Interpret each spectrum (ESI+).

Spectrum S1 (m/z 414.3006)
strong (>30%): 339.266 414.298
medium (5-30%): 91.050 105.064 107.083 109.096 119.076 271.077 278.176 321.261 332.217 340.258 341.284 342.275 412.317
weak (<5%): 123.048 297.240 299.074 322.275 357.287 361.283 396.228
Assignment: Composition C26H40NO3+; not identified further. Possibly formed in the source. Eluted at 17.3 min.

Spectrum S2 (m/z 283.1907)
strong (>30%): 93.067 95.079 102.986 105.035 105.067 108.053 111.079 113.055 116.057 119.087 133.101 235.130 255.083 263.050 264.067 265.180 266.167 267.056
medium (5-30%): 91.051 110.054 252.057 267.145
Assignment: Tentative composition C16H27O4+. Some main peaks are unassigned, so the spectrum may be mixed. Eluted at 17.1 min.

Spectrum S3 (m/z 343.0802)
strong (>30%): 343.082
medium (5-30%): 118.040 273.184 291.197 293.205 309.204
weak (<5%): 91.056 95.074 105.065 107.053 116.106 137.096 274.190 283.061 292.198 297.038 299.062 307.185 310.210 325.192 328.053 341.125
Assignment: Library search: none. Formula: undetermined. Losses from the precursor: C2H6O to 297.038. Small ions: 137.096 C9H13O+, 105.065 C3H9N2O2+. Eluted at 16.9 min.

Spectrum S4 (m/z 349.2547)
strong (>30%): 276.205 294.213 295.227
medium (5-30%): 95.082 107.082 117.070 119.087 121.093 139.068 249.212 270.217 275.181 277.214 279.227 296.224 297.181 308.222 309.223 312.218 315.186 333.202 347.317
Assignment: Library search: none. Formula: undetermined. Small ions: 117.070 C9H9+. Eluted at 17.4 min.

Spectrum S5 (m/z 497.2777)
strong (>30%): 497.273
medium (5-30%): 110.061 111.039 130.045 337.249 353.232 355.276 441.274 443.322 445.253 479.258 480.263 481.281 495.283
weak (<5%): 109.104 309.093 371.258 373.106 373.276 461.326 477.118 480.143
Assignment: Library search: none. Formula: undetermined. Eluted at 17.0 min.

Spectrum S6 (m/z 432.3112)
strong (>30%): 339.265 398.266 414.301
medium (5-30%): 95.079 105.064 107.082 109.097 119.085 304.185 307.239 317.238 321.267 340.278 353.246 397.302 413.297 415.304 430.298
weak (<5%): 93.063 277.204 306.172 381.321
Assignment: Composition C26H42NO4+; not identified further. Eluted at 16.8 min.

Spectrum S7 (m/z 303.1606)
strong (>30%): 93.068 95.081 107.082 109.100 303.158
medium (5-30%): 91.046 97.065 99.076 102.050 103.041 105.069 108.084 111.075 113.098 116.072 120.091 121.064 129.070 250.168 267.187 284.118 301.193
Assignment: Tentative composition C18H23O4+. This spectrum alone may not be enough to confirm it. Eluted at 16.8 min.

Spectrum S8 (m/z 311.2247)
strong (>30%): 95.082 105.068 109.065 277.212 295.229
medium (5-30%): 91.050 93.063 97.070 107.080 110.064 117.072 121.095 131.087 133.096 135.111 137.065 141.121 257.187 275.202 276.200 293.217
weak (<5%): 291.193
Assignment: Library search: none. Formula: undetermined. Losses from the precursor: 2 H2O to 275.202. Small ions: 107.080 C3H11N2O2+. Eluted at 16.7 min.

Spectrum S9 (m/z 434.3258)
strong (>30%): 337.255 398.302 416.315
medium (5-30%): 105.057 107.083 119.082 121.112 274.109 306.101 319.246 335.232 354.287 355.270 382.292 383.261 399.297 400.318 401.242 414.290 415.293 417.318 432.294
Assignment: Tentative composition C26H44NO4+. Eluted at 16.9 min.

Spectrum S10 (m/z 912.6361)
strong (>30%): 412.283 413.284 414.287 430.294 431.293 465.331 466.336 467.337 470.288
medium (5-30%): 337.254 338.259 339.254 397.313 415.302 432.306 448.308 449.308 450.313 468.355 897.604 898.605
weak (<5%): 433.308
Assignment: Tentative composition C52H86N3O10+. This ion alone may not settle the call. Eluted at 17.2 min.
Peak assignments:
412.283 C26H38NO3+
414.287 C28H36N3+
430.294 C26H40NO4+
431.293 C30H39O2+
432.306 C21H42N3O6+
449.308 C23H45O8+
465.331 C26H45N2O5+
466.336 C23H48NO8+
468.355 C29H46N3O2+
470.288 C28H40NO5+
897.604 C51H83N3O10+•

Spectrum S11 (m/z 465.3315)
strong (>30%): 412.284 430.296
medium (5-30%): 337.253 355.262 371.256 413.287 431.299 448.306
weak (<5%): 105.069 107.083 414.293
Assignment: Ion C26H45N2O5+, likely [M+NH4]+ of C26H41NO5; structure open. Eluted at 17.1 min.

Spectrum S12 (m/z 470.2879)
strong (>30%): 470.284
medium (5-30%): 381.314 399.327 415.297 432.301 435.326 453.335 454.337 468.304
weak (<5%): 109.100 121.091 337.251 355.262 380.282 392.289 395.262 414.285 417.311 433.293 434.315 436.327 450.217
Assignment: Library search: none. Formula: undetermined. Small ions: 109.100 C8H13+. Eluted at 17.5 min.

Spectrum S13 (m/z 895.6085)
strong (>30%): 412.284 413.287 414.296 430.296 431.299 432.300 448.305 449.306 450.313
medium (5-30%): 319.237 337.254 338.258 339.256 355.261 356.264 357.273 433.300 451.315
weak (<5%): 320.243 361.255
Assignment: Tentative composition C52H83N2O10+. Eluted at 17.2 min.
Peak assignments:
319.237 C19H31N2O2+
338.258 C24H34O+•
355.261 C24H35O2+
357.273 C19H37N2O4+
412.284 C26H38NO3+
413.287 C23H41O6+
430.296 C29H38N2O+•
431.299 C23H43O7+
448.305 C26H42NO5+
449.306 C33H39N+•
450.313 C33H40N+

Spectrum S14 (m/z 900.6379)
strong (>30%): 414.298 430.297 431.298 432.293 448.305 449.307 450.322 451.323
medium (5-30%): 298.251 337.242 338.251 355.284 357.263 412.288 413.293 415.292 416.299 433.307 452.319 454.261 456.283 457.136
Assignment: Composition C52H87N2O10+; not identified further. The selected precursor is its M+1 isotope peak. Eluted at 17.4 min.

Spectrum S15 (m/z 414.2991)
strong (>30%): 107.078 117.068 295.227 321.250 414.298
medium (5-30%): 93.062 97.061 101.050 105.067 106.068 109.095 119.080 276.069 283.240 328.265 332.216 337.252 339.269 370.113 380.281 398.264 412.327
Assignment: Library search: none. Formula: undetermined. Small ions: 119.080 C4H11N2O2+. Eluted at 16.8 min.

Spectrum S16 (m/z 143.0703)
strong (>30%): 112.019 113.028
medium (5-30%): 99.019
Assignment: Tentative composition C7H11O3+. Some main peaks are unassigned, so the spectrum may be mixed. Eluted at 17.2 min.

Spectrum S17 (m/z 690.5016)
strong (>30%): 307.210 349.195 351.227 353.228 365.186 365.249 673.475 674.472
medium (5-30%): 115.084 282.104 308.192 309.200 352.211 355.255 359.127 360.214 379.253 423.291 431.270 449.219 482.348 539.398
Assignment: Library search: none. Ranked ion formulas (unconfirmed): C37H69N3NaO7+ (92% of fragment height). Eluted at 16.8 min.

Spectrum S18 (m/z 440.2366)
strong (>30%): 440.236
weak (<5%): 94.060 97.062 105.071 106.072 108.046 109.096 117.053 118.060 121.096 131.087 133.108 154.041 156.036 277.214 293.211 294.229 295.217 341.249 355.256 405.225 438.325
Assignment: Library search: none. Formula: undetermined. Small ions: 121.096 C4H13N2O2+. Eluted at 16.9 min.

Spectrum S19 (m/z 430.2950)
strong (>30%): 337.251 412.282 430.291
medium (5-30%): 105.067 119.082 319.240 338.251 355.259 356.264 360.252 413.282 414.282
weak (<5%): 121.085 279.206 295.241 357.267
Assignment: Tentative composition C26H40NO4+. This ion alone may not settle the call. Eluted at 17.1 min.
Peak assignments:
121.085 C5H13O3+
295.241 C22H31+
319.240 C24H31+
337.251 C24H33O+ (loss of C2H7NO3)
360.252 C22H34NO3+ (loss of C4H6O)
412.282 C26H38NO3+ (loss of H2O)
430.291 precursor

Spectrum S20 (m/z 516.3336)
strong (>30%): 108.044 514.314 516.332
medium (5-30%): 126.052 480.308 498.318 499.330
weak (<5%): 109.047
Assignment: Tentative composition C30H46NO6+. Eluted at 17.3 min.
Peak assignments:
108.044 C6H6NO+
480.308 C30H42NO4+ (loss of 2 H2O)
498.318 C30H44NO5+ (loss of H2O)
516.332 precursor

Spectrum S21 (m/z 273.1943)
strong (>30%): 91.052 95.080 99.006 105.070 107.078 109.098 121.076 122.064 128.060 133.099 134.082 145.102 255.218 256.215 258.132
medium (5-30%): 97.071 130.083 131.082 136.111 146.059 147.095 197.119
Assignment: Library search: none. Formula: undetermined. Small ions: 136.111 C9H14N+, 121.076 C7H9N2+, 105.070 C8H9+. Eluted at 16.7 min.

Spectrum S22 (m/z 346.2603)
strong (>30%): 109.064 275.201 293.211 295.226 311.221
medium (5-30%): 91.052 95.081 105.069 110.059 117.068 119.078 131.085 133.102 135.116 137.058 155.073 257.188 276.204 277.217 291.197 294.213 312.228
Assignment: Tentative composition C18H36NO5+. This scan alone may not settle the call. Eluted at 16.7 min.

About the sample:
Organism: Microbacteriaceae
Mass spectrometer: micrOTOF-Q II
Preparation in this study: Cultures in A1 liquid medium extracted with ethyl acetate; reverse phase C18 LC-MS on micrOTOF-Q II, electrospray positive mode.
Material: bacterial culture extract
Method: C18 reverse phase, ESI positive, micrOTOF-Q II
Setting: marine, Antarctica
Extract: ethyl acetate
Insecticidal activity class: C
Medium: A1 liquid medium
Study: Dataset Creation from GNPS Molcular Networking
Keywords: Marine, Bacteria
